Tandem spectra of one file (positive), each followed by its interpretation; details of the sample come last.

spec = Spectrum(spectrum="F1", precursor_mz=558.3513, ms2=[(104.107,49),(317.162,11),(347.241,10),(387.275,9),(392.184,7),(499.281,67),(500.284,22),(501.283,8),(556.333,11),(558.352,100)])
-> Likely the lipid LPC 19:1 (C27H54NO7P, [M+Na]+). Confidence 0.75. Observed at 24.7 min.
Assigned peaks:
- 104.107: C5H14NO+
- 499.281: C24H45NaO7P+
- 558.352: C27H54NNaO7P+ precursor

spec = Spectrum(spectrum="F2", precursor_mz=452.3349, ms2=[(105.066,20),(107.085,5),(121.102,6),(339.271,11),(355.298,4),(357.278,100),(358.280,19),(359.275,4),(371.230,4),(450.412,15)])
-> Ion formula probably C26H46NO5+. Confidence 0.59. Observed at 24.4 min.
Ranked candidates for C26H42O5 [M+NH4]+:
- CC(=O)OC1CC2CC(O)CCC2(C)C2CCC3(C)C(C(C)CCC(=O)O)CCC3C12 0.21
- CC(=O)OC1CCC2(C)C(CCC3C2CC(O)C2(C)C(C(C)CCC(=O)O)CCC32)C1 0.12
- CC(=O)OC1CCC2(C)C(C1)CC(O)C1C2CCC2(C)C(C(C)CCC(=O)O)CCC12 0.11
- COC(=O)CC(C)C1CCC2C3C(O)CC4CC(OC(C)=O)CCC4(C)C3CCC12C 0.03
- not listed 0.53
Assigned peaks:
- 107.085: C8H11+
- 121.102: C9H13+
- 355.298: C25H39O+
- 357.278: C24H37O2+
- 359.275: C20H39O5+

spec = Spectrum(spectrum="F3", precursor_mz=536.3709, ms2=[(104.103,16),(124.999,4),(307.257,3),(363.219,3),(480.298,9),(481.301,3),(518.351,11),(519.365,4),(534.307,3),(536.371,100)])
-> Ion formula probably C27H55NO7P+. This ion alone may not settle the call. Observed at 24.6 min.

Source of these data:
Organism: Bacteria (unidentified marine isolate)
Instrument: micrOTOF-Q II
Preparation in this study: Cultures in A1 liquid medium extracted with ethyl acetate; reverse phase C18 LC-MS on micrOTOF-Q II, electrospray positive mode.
This injection: insecticidal activity class: C; extract: ethyl acetate; method: C18 reverse phase, ESI positive, micrOTOF-Q II; medium: A1 liquid medium; material: bacterial culture extract; setting: cnidarian-associated
Data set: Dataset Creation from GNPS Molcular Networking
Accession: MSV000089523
